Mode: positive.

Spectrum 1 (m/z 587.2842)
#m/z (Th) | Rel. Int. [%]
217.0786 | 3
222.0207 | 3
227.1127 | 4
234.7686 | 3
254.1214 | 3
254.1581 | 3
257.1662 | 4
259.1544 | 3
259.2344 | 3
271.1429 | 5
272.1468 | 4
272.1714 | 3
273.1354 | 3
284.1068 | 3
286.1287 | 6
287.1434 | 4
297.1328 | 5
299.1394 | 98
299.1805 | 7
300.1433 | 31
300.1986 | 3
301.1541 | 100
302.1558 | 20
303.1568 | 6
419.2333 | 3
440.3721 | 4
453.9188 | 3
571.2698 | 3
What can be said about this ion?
Ion formula probably C33H39N4O6+. This scan alone may not settle the call. Confidence 0.72. RT = 13.1 min.
Possible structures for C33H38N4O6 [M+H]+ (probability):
CC=C1C(=Cc2[nH]c(C=c3[nH]c(=CC4=NC(=O)C(CC)=C4C)c(C)c3CCC(=O)O)c(CCC(=O)O)c2C)N=C(O)C1C 7%
C=Cc1c(CC2=NC(=O)C(CCC(=O)O)=C2C)[nH]c(Cc2[nH]c(CC3=NC(=O)C(CCC(=O)O)=C3C)c(C)c2CC)c1C 3%
none of these 90%
Peaks:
227.1127: C9H15N4O3+
286.1287: C13H20NO6+
299.1805: C23H23+

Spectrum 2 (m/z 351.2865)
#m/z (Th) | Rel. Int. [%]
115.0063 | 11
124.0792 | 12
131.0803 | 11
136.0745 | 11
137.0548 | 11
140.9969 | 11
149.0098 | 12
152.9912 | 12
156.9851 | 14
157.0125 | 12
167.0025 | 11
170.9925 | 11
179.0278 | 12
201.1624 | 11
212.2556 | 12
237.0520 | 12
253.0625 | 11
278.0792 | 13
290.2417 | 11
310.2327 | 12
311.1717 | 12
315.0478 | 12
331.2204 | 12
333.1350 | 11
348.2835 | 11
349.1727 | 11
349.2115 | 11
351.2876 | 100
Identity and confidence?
Ion formula probably C20H40NaO3+. Another ion of the same compound would help confirm this. Some main peaks are unassigned, so the spectrum may be mixed. RT = 12.3 min

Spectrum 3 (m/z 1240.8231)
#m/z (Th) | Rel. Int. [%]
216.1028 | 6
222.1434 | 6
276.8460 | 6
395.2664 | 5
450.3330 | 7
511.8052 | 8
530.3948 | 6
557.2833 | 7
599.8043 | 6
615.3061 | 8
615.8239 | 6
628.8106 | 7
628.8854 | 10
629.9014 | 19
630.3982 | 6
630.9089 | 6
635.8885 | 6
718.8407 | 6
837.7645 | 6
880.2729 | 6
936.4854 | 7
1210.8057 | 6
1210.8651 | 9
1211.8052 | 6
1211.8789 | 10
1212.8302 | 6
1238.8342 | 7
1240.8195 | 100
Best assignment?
Ion formula probably C62H111N11NaO13+. RT = 11.2 min

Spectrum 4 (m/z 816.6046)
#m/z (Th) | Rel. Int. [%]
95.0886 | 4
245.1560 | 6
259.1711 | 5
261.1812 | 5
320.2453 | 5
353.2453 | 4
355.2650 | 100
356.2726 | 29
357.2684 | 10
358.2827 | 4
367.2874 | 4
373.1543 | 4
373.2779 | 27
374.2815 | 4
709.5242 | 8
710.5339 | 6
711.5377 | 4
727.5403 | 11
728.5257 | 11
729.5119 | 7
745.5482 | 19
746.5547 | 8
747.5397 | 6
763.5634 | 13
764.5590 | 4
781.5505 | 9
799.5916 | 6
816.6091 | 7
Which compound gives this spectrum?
Ion formula probably C48H82NO9+. Confidence 0.72. RT = 10.7 min.
Peaks:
245.1560: C16H21O2+
259.1711: C17H23O2+
320.2453: C16H34NO5+
353.2453: C24H33O2+
355.2650: C24H35O2+
709.5242: C41H73O9+
710.5339: C44H72NO6+
711.5377: C41H75O9+
728.5257: C47H70NO5+ loss of CH12O4
746.5547: C44H76NO8+ loss of C4H6O
747.5397: C44H75O9+ loss of C4H7N
763.5634: C45H79O9+ loss of C3H3N

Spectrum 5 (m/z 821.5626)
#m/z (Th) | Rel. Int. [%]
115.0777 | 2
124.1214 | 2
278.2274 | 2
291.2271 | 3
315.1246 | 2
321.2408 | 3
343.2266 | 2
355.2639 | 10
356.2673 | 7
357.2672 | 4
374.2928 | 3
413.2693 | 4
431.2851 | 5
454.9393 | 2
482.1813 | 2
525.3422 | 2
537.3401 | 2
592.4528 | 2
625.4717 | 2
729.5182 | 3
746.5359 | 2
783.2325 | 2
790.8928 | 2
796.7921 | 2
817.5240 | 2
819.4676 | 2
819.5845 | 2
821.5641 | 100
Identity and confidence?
Ion formula probably C48H78NaO9+. Another ion of the same compound would help confirm this. RT = 10.7 min

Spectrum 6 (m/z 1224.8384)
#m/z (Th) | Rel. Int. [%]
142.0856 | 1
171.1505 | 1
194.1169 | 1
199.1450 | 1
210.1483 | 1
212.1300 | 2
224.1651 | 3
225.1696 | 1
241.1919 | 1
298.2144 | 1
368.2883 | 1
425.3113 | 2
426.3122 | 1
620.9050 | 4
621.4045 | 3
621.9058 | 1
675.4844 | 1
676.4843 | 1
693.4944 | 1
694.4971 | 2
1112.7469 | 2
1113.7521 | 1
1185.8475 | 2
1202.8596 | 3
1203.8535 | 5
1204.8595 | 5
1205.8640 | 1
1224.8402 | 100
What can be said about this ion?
The ion is C62H111N11NaO12+. Another ion of the same compound would help confirm this. RT = 11.5 min

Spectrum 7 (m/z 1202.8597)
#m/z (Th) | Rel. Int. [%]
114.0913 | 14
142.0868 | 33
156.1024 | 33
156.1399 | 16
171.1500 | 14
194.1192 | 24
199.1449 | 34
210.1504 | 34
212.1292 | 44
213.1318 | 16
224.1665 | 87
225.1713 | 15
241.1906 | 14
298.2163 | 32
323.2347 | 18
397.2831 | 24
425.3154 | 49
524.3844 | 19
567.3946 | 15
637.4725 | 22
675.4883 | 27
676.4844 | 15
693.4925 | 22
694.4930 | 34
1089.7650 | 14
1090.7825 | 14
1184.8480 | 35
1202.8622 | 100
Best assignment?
C62H112N11O12+; most likely C62H111N11O12 as [M+H]+. No structure assigned. Confidence 0.86. RT = 11.1 min.
Possible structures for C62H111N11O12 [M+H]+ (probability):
Isocyclosporin A, CC=CCC(C)C1OC(=O)C(C(C)C)N(C)C(=O)C(CC(C)C)N(C)C(=O)C(CC(C)C)N(C)C(=O)C(C)NC(=O)C(C)NC(=O)C(CC(C)C)N(C)C(=O)C(C(C)C)NC(=O)C(CC(C)C)N(C)C(=O)CN(C)C(=O)C(CC)NC(=O)C1NC 7%
CC=CCC(C)C(O)C1C(=O)NC(CC)C(=O)N(C)CC(=O)N(C)C(CC(C)C)C(=O)NC(C(C)C)C(=O)N(C)C(CC(C)C)C(=O)NC(C)C(=O)N(C)CC(=O)N(C)C(CC(C)C)C(=O)N(C)C(CC(C)C)C(=O)N(C)C(C(C)C)C(=O)N1C 6%
CC=CCC(C)C(O)C1NC(=O)C(C(C)C)N(C)C(=O)C(CC(C)C)N(C)C(=O)C(CC(C)C)N(C)C(=O)C(C)NC(=O)C(C)NC(=O)C(CC(C)C)N(C)C(=O)C(C(C)C)NC(=O)C(CC(C)C)N(C)C(=O)CN(C)C(=O)C(C(C)C)NC1=O 4%
CC=CCC(C)C(O)C1C(=O)NC(CC)C(=O)N(C)CC(=O)N(C)C(CC(C)C)C(=O)NC(C(C)C)C(=O)N(C)C(CC(C)C)C(=O)NC(C)C(=O)NC(C)C(=O)N(C)C(CC(C)C)C(=O)N(CC)C(C(C)C)C(=O)N(C)C(C(C)C)C(=O)N1C 4%
none of these 79%
Peaks:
114.0913: C6H12NO+
142.0868: C7H12NO2+
156.1024: C8H14NO2+
156.1399: C9H18NO+
171.1500: C9H19N2O+
194.1192: C11H16NO2+
199.1449: C10H19N2O2+
210.1504: C12H20NO2+
212.1292: C11H18NO3+
224.1665: C13H22NO2+
1184.8480: C62H110N11O11+ loss of H2O
1202.8622: C62H112N11O12+ (precursor)

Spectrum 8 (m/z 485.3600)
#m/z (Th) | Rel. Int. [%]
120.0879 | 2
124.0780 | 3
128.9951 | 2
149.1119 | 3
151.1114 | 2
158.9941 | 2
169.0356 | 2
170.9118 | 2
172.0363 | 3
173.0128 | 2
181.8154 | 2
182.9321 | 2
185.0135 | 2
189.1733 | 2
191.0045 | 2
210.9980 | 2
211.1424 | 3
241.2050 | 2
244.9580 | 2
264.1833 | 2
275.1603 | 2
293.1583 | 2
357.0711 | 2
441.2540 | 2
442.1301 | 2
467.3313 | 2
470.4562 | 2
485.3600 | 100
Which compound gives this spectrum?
The ion is C29H50NaO4+. Another ion of the same compound would help confirm this. RT = 12.1 min

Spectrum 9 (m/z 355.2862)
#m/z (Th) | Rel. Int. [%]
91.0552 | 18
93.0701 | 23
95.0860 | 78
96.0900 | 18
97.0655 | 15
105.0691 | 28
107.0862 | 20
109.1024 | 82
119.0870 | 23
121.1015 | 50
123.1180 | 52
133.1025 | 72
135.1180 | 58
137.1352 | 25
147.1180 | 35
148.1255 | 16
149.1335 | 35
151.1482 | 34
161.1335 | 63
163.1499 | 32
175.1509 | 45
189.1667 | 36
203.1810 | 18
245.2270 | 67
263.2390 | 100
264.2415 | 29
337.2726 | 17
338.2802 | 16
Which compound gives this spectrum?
C21H39O4+; most likely C21H38O4 as [M+H]+. No structure assigned. This scan alone may not settle the call. Confidence 0.78. RT = 11.0 min.
Peaks:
91.0552: C7H7+
93.0701: C7H9+
95.0860: C7H11+
97.0655: C6H9O+
105.0691: C8H9+
107.0862: C8H11+
109.1024: C8H13+
119.0870: C9H11+
121.1015: C9H13+
123.1180: C9H15+
133.1025: C10H13+
135.1180: C10H15+
147.1180: C11H15+
149.1335: C11H17+
151.1482: C11H19+
161.1335: C12H17+
163.1499: C12H19+
245.2270: C18H29+
263.2390: C18H31O+ loss of C3H8O3
337.2726: C21H37O3+ loss of H2O

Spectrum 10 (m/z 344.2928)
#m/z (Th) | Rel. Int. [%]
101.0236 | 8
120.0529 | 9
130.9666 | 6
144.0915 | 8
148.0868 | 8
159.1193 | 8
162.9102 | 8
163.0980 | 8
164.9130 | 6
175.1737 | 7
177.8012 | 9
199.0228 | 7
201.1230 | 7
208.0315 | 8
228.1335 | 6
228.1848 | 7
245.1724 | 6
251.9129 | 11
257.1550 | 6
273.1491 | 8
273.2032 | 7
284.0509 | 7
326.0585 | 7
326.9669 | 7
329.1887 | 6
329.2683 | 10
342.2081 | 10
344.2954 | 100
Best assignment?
Ion formula probably C23H38NO+. This scan alone may not settle the call. RT = 13.8 min

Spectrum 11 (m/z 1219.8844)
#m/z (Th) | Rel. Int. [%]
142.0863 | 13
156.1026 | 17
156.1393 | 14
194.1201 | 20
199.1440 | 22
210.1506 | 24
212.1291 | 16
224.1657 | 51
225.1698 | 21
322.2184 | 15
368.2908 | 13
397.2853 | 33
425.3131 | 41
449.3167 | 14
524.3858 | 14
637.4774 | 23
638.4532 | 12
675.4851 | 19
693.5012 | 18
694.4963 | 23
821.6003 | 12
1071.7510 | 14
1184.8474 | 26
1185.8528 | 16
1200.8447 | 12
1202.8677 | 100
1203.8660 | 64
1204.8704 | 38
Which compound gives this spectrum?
C62H115N12O12+; most likely C62H111N11O12 as [M+NH4]+. No structure assigned. Confidence 0.96. RT = 10.9 min.
Possible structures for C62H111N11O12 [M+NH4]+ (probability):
CC=CCC(C)C(O)C1C(=O)NC(CC)C(=O)N(C)CC(=O)N(C)C(CC(C)C)C(=O)NC(C(C)C)C(=O)N(C)C(CC(C)C)C(=O)NC(C)C(=O)N(C)CC(=O)N(C)C(CC(C)C)C(=O)N(C)C(CC(C)C)C(=O)N(C)C(C(C)C)C(=O)N1C 7%
CC=CCC(C)C(O)C1C(=O)NCCCC(=O)N(C)CC(=O)N(C)C(CC(C)C)C(=O)NC(C(C)C)C(=O)N(C)C(CC(C)C)C(=O)NC(C)C(=O)NC(C)C(=O)N(C)C(CC(C)C)C(=O)N(C)C(CC(C)C)C(=O)N(C)C(C(C)C)C(=O)N1C 7%
Isocyclosporin A, CC=CCC(C)C1OC(=O)C(C(C)C)N(C)C(=O)C(CC(C)C)N(C)C(=O)C(CC(C)C)N(C)C(=O)C(C)NC(=O)C(C)NC(=O)C(CC(C)C)N(C)C(=O)C(C(C)C)NC(=O)C(CC(C)C)N(C)C(=O)CN(C)C(=O)C(CC)NC(=O)C1NC 6%
CC=CCC(C)C(O)C1C(=O)NC(CC)C(=O)NCC(=O)N(C)C(C(C)CCC)C(=O)NC(C(C)C)C(=O)N(C)C(CC(C)C)C(=O)NC(C)C(=O)NC(C)C(=O)N(C)C(CC(C)C)C(=O)N(C)C(CC(C)C)C(=O)N(C)C(C(C)C)C(=O)N1C 4%
none of these 76%
Peaks:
142.0863: C7H12NO2+
156.1026: C8H14NO2+
156.1393: C9H18NO+
199.1440: C10H19N2O2+
210.1506: C12H20NO2+
212.1291: C11H18NO3+
224.1657: C13H22NO2+
1184.8474: C62H110N11O11+ loss of H2O + NH3

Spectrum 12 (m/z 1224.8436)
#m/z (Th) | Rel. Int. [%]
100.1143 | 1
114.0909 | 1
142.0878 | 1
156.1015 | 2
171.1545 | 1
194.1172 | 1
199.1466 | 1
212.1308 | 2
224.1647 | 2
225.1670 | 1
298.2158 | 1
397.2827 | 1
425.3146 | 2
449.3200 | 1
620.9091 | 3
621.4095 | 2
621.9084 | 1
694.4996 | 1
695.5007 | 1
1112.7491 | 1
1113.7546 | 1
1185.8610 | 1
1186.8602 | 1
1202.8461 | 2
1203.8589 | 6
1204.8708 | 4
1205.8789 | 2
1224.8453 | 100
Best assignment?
Ion formula probably C62H111N11NaO12+. Another ion of the same compound would help confirm this. RT = 11.0 min

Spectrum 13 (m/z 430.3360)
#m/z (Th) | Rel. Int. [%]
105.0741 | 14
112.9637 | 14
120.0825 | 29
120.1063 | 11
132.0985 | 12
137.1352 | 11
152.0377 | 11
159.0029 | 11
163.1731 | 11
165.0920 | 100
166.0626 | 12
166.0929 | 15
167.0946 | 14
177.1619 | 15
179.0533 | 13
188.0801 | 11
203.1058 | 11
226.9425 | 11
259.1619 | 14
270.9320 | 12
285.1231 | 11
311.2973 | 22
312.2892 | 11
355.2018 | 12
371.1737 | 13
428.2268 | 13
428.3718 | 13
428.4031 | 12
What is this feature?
Ion formula probably C27H44NO3+. This scan alone may not settle the call. Some main peaks are unassigned, so the spectrum may be mixed. RT = 10.5 min

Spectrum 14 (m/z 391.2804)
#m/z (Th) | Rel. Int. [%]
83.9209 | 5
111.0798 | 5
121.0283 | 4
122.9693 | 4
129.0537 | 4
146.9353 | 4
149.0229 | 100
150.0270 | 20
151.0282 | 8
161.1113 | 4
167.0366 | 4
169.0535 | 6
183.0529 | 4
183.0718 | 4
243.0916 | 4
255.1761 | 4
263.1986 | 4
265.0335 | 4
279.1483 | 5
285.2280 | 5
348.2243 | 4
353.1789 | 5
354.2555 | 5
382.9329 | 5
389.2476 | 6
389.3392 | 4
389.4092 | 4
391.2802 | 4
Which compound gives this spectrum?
Ion formula probably C22H40NaO4+. This scan alone may not settle the call. RT = 13.5 min

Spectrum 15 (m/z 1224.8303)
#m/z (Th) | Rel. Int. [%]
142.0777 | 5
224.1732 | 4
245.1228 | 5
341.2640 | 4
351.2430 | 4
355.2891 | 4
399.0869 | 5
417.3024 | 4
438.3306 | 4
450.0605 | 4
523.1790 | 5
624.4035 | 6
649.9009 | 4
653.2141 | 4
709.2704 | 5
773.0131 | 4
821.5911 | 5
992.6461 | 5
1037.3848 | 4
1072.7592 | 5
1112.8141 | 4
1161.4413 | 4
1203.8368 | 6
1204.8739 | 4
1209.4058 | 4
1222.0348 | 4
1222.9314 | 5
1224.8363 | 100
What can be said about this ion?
Ion formula probably C62H111N11NaO12+. Confidence 0.70. RT = 12.1 min

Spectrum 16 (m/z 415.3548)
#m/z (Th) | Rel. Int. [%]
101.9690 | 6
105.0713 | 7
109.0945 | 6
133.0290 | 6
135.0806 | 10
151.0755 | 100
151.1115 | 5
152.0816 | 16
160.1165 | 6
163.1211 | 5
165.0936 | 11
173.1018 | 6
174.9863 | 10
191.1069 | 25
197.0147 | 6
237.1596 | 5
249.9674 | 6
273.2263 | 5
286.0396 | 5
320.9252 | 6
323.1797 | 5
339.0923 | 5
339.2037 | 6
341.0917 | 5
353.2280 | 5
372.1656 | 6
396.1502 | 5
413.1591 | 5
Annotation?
Ion formula probably C28H47O2+. This scan alone may not settle the call. Confidence 0.75. RT = 12.7 min.
Possible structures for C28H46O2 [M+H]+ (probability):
CC(C)=CCCC(C)CCCC(C)CCCC1(C)CCc2cc(O)c(C)c(C)c2O1 12%
CC(C)=CCCC(C)CCCC(C)CCCC1(C)CCc2c(C)c(O)cc(C)c2O1 7%
CC(=CCCC(C)CCCC1(C)CCc2c(C)c(O)cc(C)c2O1)CCCC(C)C 6%
CC(=CCCC(C)CCCC1(C)CCc2cc(O)c(C)c(C)c2O1)CCCC(C)C 6%
CC(=CCCC1(C)CCc2cc(O)c(C)c(C)c2O1)CCCC(C)CCCC(C)C 4%
none of these 65%
Peaks:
105.0713: C8H9+
133.0290: C8H5O2+
135.0806: C9H11O+
151.0755: C9H11O2+
151.1115: C10H15O+
191.1069: C12H15O2+

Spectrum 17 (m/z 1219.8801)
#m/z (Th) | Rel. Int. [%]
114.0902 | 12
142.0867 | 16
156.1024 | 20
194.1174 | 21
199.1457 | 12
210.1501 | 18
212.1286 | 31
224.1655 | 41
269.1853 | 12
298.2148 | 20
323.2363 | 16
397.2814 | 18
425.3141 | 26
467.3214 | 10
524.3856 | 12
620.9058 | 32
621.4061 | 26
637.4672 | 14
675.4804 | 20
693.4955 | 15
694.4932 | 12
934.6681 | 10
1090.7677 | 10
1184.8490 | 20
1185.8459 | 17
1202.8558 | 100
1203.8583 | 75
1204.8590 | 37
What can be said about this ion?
C62H115N12O12+; most likely C62H111N11O12 as [M+NH4]+. No structure assigned. Confidence 0.98. RT = 11.4 min.
Possible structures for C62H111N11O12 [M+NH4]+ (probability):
CC=CCC(C)C(O)C1C(=O)NC(CC)C(=O)N(C)CC(=O)N(C)C(CC(C)C)C(=O)NC(C(C)C)C(=O)N(C)C(CC(C)C)C(=O)NC(C)C(=O)N(C)CC(=O)N(C)C(CC(C)C)C(=O)N(C)C(CC(C)C)C(=O)N(C)C(C(C)C)C(=O)N1C 7%
CC=CCC(C)C(O)C1C(=O)NCCCC(=O)N(C)CC(=O)N(C)C(CC(C)C)C(=O)NC(C(C)C)C(=O)N(C)C(CC(C)C)C(=O)NC(C)C(=O)NC(C)C(=O)N(C)C(CC(C)C)C(=O)N(C)C(CC(C)C)C(=O)N(C)C(C(C)C)C(=O)N1C 7%
Isocyclosporin A, CC=CCC(C)C1OC(=O)C(C(C)C)N(C)C(=O)C(CC(C)C)N(C)C(=O)C(CC(C)C)N(C)C(=O)C(C)NC(=O)C(C)NC(=O)C(CC(C)C)N(C)C(=O)C(C(C)C)NC(=O)C(CC(C)C)N(C)C(=O)CN(C)C(=O)C(CC)NC(=O)C1NC 6%
CC=CCC(C)C(O)C1C(=O)NC(CC)C(=O)NCC(=O)N(C)C(C(C)CCC)C(=O)NC(C(C)C)C(=O)N(C)C(CC(C)C)C(=O)NC(C)C(=O)NC(C)C(=O)N(C)C(CC(C)C)C(=O)N(C)C(CC(C)C)C(=O)N(C)C(C(C)C)C(=O)N1C 4%
none of these 76%
Peaks:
114.0902: C6H12NO+
142.0867: C7H12NO2+
156.1024: C8H14NO2+
194.1174: C11H16NO2+
199.1457: C10H19N2O2+
210.1501: C12H20NO2+
212.1286: C11H18NO3+
224.1655: C13H22NO2+
1184.8490: C62H110N11O11+ loss of H2O + NH3
1202.8558: C62H112N11O12+ loss of NH3

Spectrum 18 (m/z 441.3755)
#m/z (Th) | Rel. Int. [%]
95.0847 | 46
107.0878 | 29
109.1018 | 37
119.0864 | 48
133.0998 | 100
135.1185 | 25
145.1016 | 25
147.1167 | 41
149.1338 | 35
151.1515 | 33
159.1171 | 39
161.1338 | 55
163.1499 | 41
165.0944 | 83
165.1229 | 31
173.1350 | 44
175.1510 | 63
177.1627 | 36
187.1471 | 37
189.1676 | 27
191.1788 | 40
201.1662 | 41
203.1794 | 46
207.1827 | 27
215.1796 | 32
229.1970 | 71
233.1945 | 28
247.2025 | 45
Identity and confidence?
Ion formula probably C30H49O2+. Confidence 0.90. RT = 10.5 min.
Peaks:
95.0847: C7H11+
109.1018: C8H13+
119.0864: C9H11+
133.0998: C10H13+
135.1185: C10H15+
145.1016: C11H13+
147.1167: C11H15+
149.1338: C11H17+
159.1171: C12H15+
161.1338: C12H17+
163.1499: C12H19+
177.1627: C13H21+
187.1471: C14H19+
191.1788: C14H23+
203.1794: C15H23+
215.1796: C16H23+
229.1970: C17H25+

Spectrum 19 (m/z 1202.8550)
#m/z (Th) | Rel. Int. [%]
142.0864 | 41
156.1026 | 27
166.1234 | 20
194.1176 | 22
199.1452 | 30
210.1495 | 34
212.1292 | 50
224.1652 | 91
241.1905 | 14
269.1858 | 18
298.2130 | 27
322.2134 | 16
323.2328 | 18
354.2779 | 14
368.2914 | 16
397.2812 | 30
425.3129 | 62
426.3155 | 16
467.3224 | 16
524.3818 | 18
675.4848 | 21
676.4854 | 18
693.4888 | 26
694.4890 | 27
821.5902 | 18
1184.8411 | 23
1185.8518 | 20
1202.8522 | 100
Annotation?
C62H112N11O12+; most likely C62H111N11O12 as [M+H]+. No structure assigned. Confidence 0.86. RT = 11.6 min.
Possible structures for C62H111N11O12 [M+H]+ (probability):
Isocyclosporin A, CC=CCC(C)C1OC(=O)C(C(C)C)N(C)C(=O)C(CC(C)C)N(C)C(=O)C(CC(C)C)N(C)C(=O)C(C)NC(=O)C(C)NC(=O)C(CC(C)C)N(C)C(=O)C(C(C)C)NC(=O)C(CC(C)C)N(C)C(=O)CN(C)C(=O)C(CC)NC(=O)C1NC 7%
CC=CCC(C)C(O)C1C(=O)NC(CC)C(=O)N(C)CC(=O)N(C)C(CC(C)C)C(=O)NC(C(C)C)C(=O)N(C)C(CC(C)C)C(=O)NC(C)C(=O)N(C)CC(=O)N(C)C(CC(C)C)C(=O)N(C)C(CC(C)C)C(=O)N(C)C(C(C)C)C(=O)N1C 6%
CC=CCC(C)C(O)C1NC(=O)C(C(C)C)N(C)C(=O)C(CC(C)C)N(C)C(=O)C(CC(C)C)N(C)C(=O)C(C)NC(=O)C(C)NC(=O)C(CC(C)C)N(C)C(=O)C(C(C)C)NC(=O)C(CC(C)C)N(C)C(=O)CN(C)C(=O)C(C(C)C)NC1=O 4%
CC=CCC(C)C(O)C1C(=O)NC(CC)C(=O)N(C)CC(=O)N(C)C(CC(C)C)C(=O)NC(C(C)C)C(=O)N(C)C(CC(C)C)C(=O)NC(C)C(=O)NC(C)C(=O)N(C)C(CC(C)C)C(=O)N(CC)C(C(C)C)C(=O)N(C)C(C(C)C)C(=O)N1C 4%
none of these 79%
Peaks:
142.0864: C7H12NO2+
156.1026: C8H14NO2+
166.1234: C10H16NO+
194.1176: C11H16NO2+
199.1452: C10H19N2O2+
210.1495: C12H20NO2+
212.1292: C11H18NO3+
224.1652: C13H22NO2+
1184.8411: C62H110N11O11+ loss of H2O
1202.8522: C62H112N11O12+ (precursor)

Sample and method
The study covers: Homo sapiens, Rattus norvegicus
Instrument: maXis
Preparation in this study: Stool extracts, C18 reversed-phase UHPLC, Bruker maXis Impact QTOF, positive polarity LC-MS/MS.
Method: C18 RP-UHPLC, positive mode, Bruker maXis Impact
Material: stool
Project: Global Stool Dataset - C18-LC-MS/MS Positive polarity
